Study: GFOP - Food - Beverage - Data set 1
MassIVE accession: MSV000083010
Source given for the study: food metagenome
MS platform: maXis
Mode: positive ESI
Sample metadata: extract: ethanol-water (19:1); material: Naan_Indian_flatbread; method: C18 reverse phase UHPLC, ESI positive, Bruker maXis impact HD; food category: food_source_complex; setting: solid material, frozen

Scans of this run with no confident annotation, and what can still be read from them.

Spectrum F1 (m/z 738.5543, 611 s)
195.0040 14
377.3221 9 C28H41+
549.4930 13 C38H63NO+•
550.4952 18
551.4927 6
577.5148 6 C35H70NaO4+
597.4833 6
598.4932 6
735.4553 9
738.5533 100 C40H77NNaO9+ precursor
A weak lead: HexCer 34:1;O3, C40H77NO9, [M+Na]+. This ion alone may not settle the call.

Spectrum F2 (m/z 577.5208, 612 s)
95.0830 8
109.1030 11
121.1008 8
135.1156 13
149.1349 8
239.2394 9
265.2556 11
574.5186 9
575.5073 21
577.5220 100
Tentative composition C37H69O4+. A better scan would help confirm this.

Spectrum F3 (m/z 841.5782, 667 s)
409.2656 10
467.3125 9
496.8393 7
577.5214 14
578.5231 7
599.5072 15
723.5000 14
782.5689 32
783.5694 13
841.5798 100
Unassigned.
